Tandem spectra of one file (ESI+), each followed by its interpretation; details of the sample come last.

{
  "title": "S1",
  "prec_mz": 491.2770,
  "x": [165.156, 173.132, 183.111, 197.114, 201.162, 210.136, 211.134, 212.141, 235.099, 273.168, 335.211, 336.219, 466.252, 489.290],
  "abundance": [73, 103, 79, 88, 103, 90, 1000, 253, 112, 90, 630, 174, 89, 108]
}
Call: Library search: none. Formula: undetermined. Low-mass fragments fit 173.132 C13H17+. RT = 7.8 min

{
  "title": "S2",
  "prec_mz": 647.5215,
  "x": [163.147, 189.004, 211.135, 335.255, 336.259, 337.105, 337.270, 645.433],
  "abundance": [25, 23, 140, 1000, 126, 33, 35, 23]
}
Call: Tentative composition C38H72NaO6+. (p = 0.65). RT = 8.2 min.
Fragment ions: 335.255: C19H36NaO3+

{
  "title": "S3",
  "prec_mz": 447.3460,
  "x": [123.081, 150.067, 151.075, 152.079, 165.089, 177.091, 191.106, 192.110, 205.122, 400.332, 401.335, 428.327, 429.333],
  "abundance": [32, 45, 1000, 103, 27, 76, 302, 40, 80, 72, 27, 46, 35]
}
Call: Tentatively 13'-Carboxy-gamma-tocopherol, Cc1c(O)cc2c(c1C)OC(C)(CCCC(C)CCCC(C)CCCC(C)C(=O)O)CC2 or a related isomer (C28H46O4, [M+H]+). Class: Prenol lipids. (p = 0.54). RT = 8.2 min.
Fragment ions: 205.122: C13H17O2+; 191.106: C12H15O2+; 177.091: C11H13O2+; 151.075: C9H11O2+
Chance of each structure for C28H46O4 [M+H]+: 13'-Carboxy-gamma-tocopherol, Cc1c(O)cc2c(c1C)OC(C)(CCCC(C)CCCC(C)CCCC(C)C(=O)O)CC2, p=0.54; CC1=C(C)C(=O)C(CCC(C)CCCC(C)CCCC(C)CCCC(C)C(=O)O)=CC1=O, p=0.11; COc1cc(C)c2c(c1)CCC(C)(CCCC(C)CCCC(C)CCCC(C)C(=O)O)O2, p=0.03; something else, p=0.32

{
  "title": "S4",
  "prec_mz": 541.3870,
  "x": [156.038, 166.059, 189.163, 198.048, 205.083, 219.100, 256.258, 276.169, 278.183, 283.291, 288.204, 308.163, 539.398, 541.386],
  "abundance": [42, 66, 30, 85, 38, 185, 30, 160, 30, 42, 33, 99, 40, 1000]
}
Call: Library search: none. Formula: undetermined. RT = 9.2 min

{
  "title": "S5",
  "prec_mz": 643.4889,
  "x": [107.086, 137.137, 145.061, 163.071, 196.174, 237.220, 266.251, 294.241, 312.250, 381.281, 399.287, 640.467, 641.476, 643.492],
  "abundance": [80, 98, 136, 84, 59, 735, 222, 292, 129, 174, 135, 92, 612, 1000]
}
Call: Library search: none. Formula: undetermined. Low-mass fragments fit 107.086 C8H11+. RT = 9.8 min

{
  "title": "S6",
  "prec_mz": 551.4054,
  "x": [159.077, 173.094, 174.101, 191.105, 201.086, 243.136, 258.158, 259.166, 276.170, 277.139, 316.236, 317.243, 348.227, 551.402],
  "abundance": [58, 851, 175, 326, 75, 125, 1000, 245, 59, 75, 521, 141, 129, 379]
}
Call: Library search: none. Formula: undetermined. Low-mass fragments fit 159.077 C6H11N2O3+. RT = 9.9 min

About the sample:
Species: Mus musculus
Mass spectrometer: impact
Sample: material: caecum tissue; extract: methanol-water (1:1); health: healthy; method: C18 RP-UHPLC, Bruker Maxis Impact, positive ESI
Title: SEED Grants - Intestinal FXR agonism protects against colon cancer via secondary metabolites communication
Keywords: SEED Grants, Mouse, GNPS, Metabolomics
Repository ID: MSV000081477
